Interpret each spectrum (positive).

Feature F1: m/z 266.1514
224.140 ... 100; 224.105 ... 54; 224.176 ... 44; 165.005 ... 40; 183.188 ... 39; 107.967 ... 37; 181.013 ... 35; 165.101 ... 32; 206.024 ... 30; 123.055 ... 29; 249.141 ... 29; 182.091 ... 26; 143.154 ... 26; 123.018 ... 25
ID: Losses from the precursor: C2H2O to 224.140, C3H6 to 224.105. Retention 15.1 min.

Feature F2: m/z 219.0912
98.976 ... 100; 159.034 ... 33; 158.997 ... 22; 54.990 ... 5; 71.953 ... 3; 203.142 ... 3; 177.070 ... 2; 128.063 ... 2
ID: Reads as metal adduct ion. Estimated probability 0.71. Retention 3.9 min.

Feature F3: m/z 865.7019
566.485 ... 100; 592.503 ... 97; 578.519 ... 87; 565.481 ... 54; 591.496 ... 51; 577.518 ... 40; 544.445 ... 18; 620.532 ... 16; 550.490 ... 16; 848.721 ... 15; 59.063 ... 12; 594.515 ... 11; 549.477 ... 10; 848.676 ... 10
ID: Tentative composition C55H94NO6+. The selected precursor is its M+1 isotope peak. Estimated probability 0.58. Retention 9.4 min.

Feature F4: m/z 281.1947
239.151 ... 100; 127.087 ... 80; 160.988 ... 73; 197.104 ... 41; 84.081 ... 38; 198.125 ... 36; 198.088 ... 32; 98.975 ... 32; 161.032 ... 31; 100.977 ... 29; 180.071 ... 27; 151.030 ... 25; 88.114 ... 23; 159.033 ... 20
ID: Fragments with one fitting formula: 127.087 C6H11N2O+, 84.081 C5H10N+. Retention 11.6 min.

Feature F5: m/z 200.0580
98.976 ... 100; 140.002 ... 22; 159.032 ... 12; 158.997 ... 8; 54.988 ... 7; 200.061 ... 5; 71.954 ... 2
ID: Likely calcium adduct ion: CaC7H14NO3+. Estimated probability 0.58. Retention 15.6 min.

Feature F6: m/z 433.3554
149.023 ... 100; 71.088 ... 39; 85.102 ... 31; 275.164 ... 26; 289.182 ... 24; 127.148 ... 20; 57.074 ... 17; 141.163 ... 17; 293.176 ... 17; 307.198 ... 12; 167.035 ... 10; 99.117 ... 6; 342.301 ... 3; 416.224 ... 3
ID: Fragments with one fitting formula: 141.163 C10H21+, 127.148 C9H19+, 99.117 C7H15+. Retention 5.0 min.

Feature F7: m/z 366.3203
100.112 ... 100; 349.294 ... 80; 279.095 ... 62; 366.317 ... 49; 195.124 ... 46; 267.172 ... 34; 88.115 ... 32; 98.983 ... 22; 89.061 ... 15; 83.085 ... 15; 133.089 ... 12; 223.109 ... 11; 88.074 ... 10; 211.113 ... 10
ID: Losses from the precursor: NH3 to 349.294. Fragments with one fitting formula: 100.112 C6H14N+, 83.085 C6H11+. Retention 1.5 min.

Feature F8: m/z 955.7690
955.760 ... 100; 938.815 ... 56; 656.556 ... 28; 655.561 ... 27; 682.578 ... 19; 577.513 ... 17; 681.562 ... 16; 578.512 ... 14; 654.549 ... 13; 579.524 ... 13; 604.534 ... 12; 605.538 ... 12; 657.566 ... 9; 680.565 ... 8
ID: Tentative composition C61H104NaO6+. This ion alone may not settle the call. Retention 10.5 min.

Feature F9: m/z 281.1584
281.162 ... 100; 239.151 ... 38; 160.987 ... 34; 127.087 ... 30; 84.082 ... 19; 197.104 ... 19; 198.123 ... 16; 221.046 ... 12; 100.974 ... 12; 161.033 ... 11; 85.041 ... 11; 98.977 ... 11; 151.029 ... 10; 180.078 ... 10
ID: No annotation. Retention 11.9 min.

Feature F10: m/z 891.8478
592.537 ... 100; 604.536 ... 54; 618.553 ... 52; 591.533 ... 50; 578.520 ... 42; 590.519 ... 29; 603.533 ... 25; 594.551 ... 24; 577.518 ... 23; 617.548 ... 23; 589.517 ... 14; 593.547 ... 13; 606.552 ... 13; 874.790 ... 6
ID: Tentative composition C56H111N2O5+. This ion alone may not settle the call. Retention 10.7 min.

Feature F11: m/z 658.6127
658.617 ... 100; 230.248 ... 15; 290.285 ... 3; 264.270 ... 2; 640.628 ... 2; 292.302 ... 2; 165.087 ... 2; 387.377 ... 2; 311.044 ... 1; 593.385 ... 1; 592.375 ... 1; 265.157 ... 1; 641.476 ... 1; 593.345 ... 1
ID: Ranked ion formulas (unconfirmed): C43H80NO3+ (50% of fragment height). Assuming C43H80NO3+: assigned ions: 292.302 C20H38N+, 290.285 C20H36N+, 264.270 C18H34N+, 230.248 C14H32NO+. Retention 8.9 min.

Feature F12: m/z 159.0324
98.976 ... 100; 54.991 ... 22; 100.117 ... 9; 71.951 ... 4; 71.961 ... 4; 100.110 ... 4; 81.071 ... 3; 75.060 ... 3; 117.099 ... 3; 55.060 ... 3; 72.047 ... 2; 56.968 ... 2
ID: Reads as inorganic or metal-containing ion. Estimated probability 0.80. Retention 3.7 min.

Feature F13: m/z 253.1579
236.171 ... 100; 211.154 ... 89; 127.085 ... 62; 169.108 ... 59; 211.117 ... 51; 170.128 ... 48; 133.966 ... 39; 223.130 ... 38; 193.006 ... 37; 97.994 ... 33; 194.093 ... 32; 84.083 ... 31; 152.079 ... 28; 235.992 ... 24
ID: Possibly a dimer of the ion at 127.085. Retention 14.2 min.

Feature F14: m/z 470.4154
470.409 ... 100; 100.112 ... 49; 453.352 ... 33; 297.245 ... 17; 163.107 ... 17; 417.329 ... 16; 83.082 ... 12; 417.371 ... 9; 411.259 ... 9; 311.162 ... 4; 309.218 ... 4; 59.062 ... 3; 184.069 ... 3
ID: Fragments with one fitting formula: 163.107 C6H15N2O3+, 100.112 C6H14N+. Retention 1.9 min.

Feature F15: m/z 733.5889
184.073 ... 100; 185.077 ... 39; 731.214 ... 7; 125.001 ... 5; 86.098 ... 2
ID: Tentatively the lipid PC O-32:2 (C40H78NO7P, [M+NH4]+). This ion alone may not settle the call. Estimated probability 0.56. Retention 6.0 min.
Peaks: m/z 184.073 C5H15NO4P+; m/z 125.001 C2H6O4P+

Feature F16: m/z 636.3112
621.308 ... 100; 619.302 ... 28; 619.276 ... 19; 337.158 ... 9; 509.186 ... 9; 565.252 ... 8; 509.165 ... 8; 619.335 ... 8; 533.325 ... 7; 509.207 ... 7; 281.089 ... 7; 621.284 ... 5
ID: Ranked ion formulas (unconfirmed): C29H51NO12P+ (65% of fragment height). Retention 4.7 min.

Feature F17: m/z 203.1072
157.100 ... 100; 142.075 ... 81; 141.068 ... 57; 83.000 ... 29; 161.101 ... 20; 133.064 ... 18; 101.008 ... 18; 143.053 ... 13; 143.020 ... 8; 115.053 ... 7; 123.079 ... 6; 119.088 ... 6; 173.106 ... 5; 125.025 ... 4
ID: Tentative composition C13H15O2+. This spectrum alone may not be enough to confirm it. Much of the strong signal is not assigned to this ion. Retention 1.5 min.

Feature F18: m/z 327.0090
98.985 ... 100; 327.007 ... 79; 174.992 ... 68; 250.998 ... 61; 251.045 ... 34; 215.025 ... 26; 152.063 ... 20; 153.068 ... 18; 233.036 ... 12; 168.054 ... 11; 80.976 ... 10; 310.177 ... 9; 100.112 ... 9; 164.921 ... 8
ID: Tentative composition C9H19Cl3O4P+. This scan alone may not settle the call. Retention 17.9 min.

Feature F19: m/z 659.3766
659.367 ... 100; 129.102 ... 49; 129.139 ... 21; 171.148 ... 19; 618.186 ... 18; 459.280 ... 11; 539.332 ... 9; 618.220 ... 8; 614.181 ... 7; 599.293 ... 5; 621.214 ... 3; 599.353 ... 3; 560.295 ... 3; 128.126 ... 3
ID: Fragments with one fitting formula: 129.139 C7H17N2+. Retention 2.1 min.

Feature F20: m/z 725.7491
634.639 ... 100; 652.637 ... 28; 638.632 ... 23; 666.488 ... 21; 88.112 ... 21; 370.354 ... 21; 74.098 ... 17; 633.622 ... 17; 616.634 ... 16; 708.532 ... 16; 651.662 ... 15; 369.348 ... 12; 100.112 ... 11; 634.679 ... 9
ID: Fragments with one fitting formula: 100.112 C6H14N+, 88.112 C5H14N+. Retention 8.8 min.

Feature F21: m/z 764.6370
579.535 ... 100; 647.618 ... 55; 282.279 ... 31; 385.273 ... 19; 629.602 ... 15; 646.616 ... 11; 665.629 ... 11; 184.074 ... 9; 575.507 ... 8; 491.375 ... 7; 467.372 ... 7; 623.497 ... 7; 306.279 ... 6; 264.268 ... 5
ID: Tentatively the lipid HexCer 40:2;O2 (C46H87NO8, [M+H-H2O]+). Estimated probability 0.51. Retention 8.1 min.
Peaks: m/z 646.616 C42H80NO3+; m/z 579.535 C37H71O4+; m/z 575.507 C37H67O4+; m/z 491.375 C30H51O5+; m/z 467.372 C28H51O5+; m/z 385.273 C25H37O3+; m/z 306.279 C20H36NO+; m/z 282.279 C18H36NO+; m/z 264.268 C18H34N+

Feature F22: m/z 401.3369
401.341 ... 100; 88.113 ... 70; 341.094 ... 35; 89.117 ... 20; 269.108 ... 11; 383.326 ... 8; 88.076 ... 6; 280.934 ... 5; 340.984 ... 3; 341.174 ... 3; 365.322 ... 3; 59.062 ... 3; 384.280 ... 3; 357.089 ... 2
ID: Losses from the precursor: H2O to 383.326. Fragments with one fitting formula: 88.113 C5H14N+, 88.076 C4H10NO+. Retention 12.8 min.

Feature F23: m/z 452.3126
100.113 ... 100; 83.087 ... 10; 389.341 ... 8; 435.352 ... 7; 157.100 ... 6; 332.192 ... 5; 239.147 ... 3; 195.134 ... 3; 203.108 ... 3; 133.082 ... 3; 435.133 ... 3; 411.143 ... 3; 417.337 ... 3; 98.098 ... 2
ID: Tentative composition C22H47NO6P+. Estimated probability 0.54. Retention 1.4 min.
Peaks: m/z 157.100 C12H13+; m/z 100.113 C6H14N+

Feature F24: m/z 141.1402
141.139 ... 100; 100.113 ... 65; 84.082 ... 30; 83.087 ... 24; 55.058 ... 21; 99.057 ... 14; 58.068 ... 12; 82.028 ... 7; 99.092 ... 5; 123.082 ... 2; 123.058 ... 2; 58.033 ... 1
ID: Tentative composition C8H17N2+. Retention 14.6 min.

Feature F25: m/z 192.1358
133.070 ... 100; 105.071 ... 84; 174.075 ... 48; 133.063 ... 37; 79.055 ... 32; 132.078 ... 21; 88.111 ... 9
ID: Losses from the precursor: C3H9N to 133.063. Fragments with one fitting formula: 88.111 C5H14N+. Retention 18.1 min.

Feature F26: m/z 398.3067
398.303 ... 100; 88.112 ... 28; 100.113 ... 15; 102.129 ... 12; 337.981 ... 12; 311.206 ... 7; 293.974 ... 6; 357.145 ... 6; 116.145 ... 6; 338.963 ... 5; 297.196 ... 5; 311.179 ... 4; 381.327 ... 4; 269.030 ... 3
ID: Fragments with one fitting formula: 100.113 C6H14N+, 88.112 C5H14N+. Retention 16.5 min.

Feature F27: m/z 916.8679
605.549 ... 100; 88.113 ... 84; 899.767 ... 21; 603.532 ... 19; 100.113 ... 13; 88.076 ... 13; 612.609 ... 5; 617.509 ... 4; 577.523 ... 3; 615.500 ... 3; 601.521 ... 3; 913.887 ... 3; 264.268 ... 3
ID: Tentative composition C59H114NO5+. Retention 10.2 min.
Peaks: m/z 612.609 C42H78NO+; m/z 605.549 C39H73O4+; m/z 603.532 C39H71O4+

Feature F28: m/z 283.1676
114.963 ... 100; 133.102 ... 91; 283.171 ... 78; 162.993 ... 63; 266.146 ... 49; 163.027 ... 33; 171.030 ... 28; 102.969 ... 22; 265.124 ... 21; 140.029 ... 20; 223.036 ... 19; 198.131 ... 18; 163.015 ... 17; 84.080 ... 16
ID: Fragments with one fitting formula: 133.102 C10H13+, 84.080 C5H10N+. Retention 1.9 min.

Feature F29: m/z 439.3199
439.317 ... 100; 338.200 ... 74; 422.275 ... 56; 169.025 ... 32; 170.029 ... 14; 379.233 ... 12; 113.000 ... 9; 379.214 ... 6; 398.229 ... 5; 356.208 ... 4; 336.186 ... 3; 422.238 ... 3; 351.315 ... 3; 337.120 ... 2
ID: Tentative composition C27H44NaO3+. This ion alone may not settle the call. Retention 3.2 min.

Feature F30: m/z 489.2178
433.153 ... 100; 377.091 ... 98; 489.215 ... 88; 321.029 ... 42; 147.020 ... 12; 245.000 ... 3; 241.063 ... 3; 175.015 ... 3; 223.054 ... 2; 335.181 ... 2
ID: Tentative composition C23H39O7P2+. This ion alone may not settle the call. Estimated probability 0.67. Retention 2.0 min.
Peaks: m/z 489.215 C23H39O7P2+ precursor; m/z 433.153 C19H31O7P2+ (loss of C4H8); m/z 377.091 C15H23O7P2+; m/z 321.029 C11H15O7P2+; m/z 147.020 C5H8O3P+

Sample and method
Species: Homo sapiens
Method: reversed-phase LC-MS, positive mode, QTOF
Clinical group: healthy control
Treatment: peak exercise
Material: plasma
Data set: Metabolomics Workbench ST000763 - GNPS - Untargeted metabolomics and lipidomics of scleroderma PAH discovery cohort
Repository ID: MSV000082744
